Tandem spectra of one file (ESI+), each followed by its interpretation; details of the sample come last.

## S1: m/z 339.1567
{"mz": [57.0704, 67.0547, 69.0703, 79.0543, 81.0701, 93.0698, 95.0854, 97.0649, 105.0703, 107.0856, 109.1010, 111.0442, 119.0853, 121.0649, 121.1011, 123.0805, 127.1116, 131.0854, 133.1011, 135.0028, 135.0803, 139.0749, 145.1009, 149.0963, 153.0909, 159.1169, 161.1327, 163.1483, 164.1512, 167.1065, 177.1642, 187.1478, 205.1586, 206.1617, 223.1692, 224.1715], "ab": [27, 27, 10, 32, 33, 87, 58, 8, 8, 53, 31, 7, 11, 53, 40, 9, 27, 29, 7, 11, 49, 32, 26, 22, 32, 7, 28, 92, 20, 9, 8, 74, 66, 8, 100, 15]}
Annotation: Small ions: 163.1483 C12H19+, 161.1327 C12H17+, 159.1169 C12H15+, 149.0963 C10H13O+, 145.1009 C11H13+, 133.1011 C10H13+, 131.0854 C10H11+, 123.0805 C8H11O+, 121.1011 C9H13+, 121.0649 C8H9O+, 119.0853 C9H11+, 111.0442 C6H7O2+, 109.1010 C8H13+, 107.0856 C8H11+, 105.0703 C8H9+, 97.0649 C6H9O+, 95.0854 C7H11+, 93.0698 C7H9+, 81.0701 C6H9+, 79.0543 C6H7+, 69.0703 C5H9+, 67.0547 C5H7+, 57.0704 C4H9+. Formula candidates: C19H24NaO4+ (score 0.15, explains 100%). Retention time: 3.4 min.

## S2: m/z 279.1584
{"mz": [57.0704, 126.0220, 149.0234, 150.0265, 156.0115, 204.0439, 213.9231, 214.9848, 236.9385, 237.9992], "ab": [4, 3, 100, 12, 3, 9, 4, 3, 11, 4], "ann": ["C4H9+", "", "C8H5O3+", "", "", "", "", "", "", ""]}
Annotation: Ion C16H23O4+, likely [M+H]+ of C16H22O4; structure open. Class: Benzene and substituted derivatives. Estimated probability 0.88. Retention time: 3.4 min.
Possible structures for C16H22O4 [M+H]+ (probability): 34% Dibutyl phthalate, CCCCOC(=O)c1ccccc1C(=O)OCCCC; 12% Diisobutyl phthalate, CC(C)COC(=O)c1ccccc1C(=O)OCC(C)C; 4% Octyl hydrogen phthalate, CCCCCCCCOC(=O)c1ccccc1C(=O)O; 50% something else

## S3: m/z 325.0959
{"mz": [53.0670, 61.9268, 108.0441, 142.0610, 156.0113, 224.1849, 231.0878, 263.9793, 285.2204, 303.0571, 325.0969], "ab": [6, 5, 33, 12, 91, 7, 9, 8, 65, 6, 100], "ann": ["", "", "C6H6NO+", "C5H8N3O2+", "C6H6NO2S+", "", "C11H11N4O2+ (C2H6O2S lost)", "", "", "", "C13H17N4O4S+ (precursor)"]}
Annotation: Ion C13H17N4O4S+, likely [M+H]+ of C13H16N4O4S; structure open. Estimated probability 0.71. Retention time: 3.5 min.

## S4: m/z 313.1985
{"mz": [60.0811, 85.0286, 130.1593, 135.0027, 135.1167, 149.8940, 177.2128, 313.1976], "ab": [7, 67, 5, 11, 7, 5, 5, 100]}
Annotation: Small ions: 135.1167 C10H15+, 130.1593 C8H20N+, 85.0286 C4H5O2+, 60.0811 C3H10N+. Possible markers: 85.0286 (the acylcarnitine marker). Retention time: 3.7 min.

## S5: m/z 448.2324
{"mz": [69.0339, 73.9422, 93.0699, 107.0855, 119.0856, 120.0884, 126.0785, 129.0550, 135.0802, 151.0756, 203.8848, 227.7555, 244.0881, 377.2900, 392.4454], "ab": [11, 5, 6, 21, 100, 7, 6, 8, 60, 23, 6, 7, 6, 6, 7], "ann": ["C4H5O+", "", "C7H9+", "C8H11+", "C9H11+", "", "", "C6H9O3+", "C9H11O+", "C9H11O2+", "", "", "", "", ""]}
Annotation: Ion C24H34NO7+, likely [M+NH4]+ of C24H30O7; structure open. Estimated probability 0.75. Retention time: 3.7 min.

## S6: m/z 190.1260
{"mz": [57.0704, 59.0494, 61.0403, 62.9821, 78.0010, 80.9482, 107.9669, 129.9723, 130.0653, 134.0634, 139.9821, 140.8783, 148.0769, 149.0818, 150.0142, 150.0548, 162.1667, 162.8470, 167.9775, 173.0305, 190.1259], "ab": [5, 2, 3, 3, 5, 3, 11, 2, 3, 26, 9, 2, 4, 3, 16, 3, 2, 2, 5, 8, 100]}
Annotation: Composition C9H20NOS+; not identified further. A better scan would help confirm this. Retention time: 3.9 min.

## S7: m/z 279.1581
{"mz": [57.0704, 124.0870, 149.0233, 150.0265, 204.0442], "ab": [11, 5, 100, 4, 10], "ann": ["C4H9+", "", "C8H5O3+", "", ""]}
Annotation: Ion C16H23O4+, likely [M+H]+ of C16H22O4; structure open. Class: Benzene and substituted derivatives. Estimated probability 0.97. Retention time: 4.0 min.
Possible structures for C16H22O4 [M+H]+ (probability): 30% Dibutyl phthalate, CCCCOC(=O)c1ccccc1C(=O)OCCCC; 6% Diisobutyl phthalate, CC(C)COC(=O)c1ccccc1C(=O)OCC(C)C; 64% something else

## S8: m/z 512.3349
{"mz": [86.0965, 104.1070, 125.0001, 184.0734, 185.0768, 494.3183, 512.3338], "ab": [13, 100, 4, 98, 4, 4, 34], "ann": ["C5H12N+", "C5H14NO+", "", "C5H15NO4P+", "", "", "C24H51NO8P+ (precursor)"]}
Annotation: A weak lead: LPC 16:0;O, C24H50NO8P, [M+H]+. Estimated probability 0.99. Retention time: 4.1 min.

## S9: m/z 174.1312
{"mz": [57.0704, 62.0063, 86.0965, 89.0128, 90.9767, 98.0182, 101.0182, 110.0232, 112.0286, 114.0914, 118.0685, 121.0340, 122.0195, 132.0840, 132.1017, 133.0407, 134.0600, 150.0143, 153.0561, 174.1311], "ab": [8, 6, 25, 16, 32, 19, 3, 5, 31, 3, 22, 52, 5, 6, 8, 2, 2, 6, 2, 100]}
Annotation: Best ion formula, uncertain: C9H20NS+. The call may need more than this one scan. Retention time: 4.2 min.

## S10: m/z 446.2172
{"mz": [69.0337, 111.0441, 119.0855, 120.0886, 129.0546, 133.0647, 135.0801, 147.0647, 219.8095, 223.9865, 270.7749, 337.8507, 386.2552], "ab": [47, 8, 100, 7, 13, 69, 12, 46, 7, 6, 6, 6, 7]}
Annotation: Formula candidates: C24H32NO7+ (score 0.77, explains 74%). Top candidate: [M+NH4]+ of C24H28O7. If C24H32NO7+: peaks explained: 147.0647 C6H11O4+, 135.0801 C9H11O+, 133.0647 C9H9O+, 129.0546 C6H9O3+, 119.0855 C9H11+, 111.0441 C6H7O2+, 69.0337 C4H5O+. Retention time: 4.3 min.

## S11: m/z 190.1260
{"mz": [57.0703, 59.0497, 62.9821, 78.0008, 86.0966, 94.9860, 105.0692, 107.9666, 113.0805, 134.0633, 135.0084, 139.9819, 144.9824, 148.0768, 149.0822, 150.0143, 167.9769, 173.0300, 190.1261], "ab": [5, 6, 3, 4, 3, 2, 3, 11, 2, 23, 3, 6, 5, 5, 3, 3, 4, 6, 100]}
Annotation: Composition C9H20NOS+; not identified further. Retention time: 4.6 min.

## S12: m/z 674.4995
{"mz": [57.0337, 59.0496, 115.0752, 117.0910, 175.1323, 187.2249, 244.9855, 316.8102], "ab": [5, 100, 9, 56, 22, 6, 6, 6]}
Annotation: Formula candidates: C40H68NO7+ (score 0.86, explains 79%). Top candidate: [M+H]+ of C40H67NO7. If C40H68NO7+: fragments: 175.1323 C9H19O3+, 117.0910 C6H13O2+, 115.0752 C6H11O2+, 59.0496 C3H7O+, 57.0337 C3H5O+. Retention time: 4.8 min.

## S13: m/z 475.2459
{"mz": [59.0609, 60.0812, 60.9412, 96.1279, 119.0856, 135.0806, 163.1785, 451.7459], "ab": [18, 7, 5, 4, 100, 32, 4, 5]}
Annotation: Small ions: 135.0806 C9H11O+, 119.0856 C9H11+, 60.0812 C3H10N+, 59.0609 C2H7N2+. Retention time: 4.8 min.

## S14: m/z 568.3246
{"mz": [58.0656, 59.0735, 60.0812, 86.0964, 104.1070, 184.0732, 185.0766, 222.0881, 312.1191, 423.2365, 424.2481], "ab": [5, 15, 3, 13, 63, 100, 4, 3, 11, 14, 3], "ann": ["C3H8N+", "", "", "C5H12N+", "C5H14NO+", "C5H15NO4P+", "", "", "C15H20O7+•", "C23H35O7+", ""]}
Annotation: A weak lead: PC 18:1;O2, C26H50NO10P, [M+H]+. Estimated probability 0.66. Retention time: 4.8 min.

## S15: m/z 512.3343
{"mz": [60.0812, 86.0964, 104.1070, 105.1104, 184.0733, 512.3336], "ab": [4, 15, 100, 4, 68, 21], "ann": ["", "C5H12N+", "C5H14NO+", "", "C5H15NO4P+", "C24H51NO8P+ (precursor)"]}
Annotation: A weak lead: LPC 16:0;O, C24H50NO8P, [M+H]+. Estimated probability 0.99. Retention time: 4.9 min.

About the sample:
Source: Rattus norvegicus
MS platform: Q Exactive
Preparation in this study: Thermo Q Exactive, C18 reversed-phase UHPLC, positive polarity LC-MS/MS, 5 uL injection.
Study design: Rat plasma and urine were profiled by untargeted LC-MS/MS to study gut microbiome metabolites that are cleared by renal organic anion transporters. The runs include plasma and urine samples from rats, blanks, standard mixes, resuspension solvent and wash runs.
Material: plasma
Method: C18 RP-UHPLC, Q Exactive, positive mode
Keywords: Urine, Plasma, metabolomics
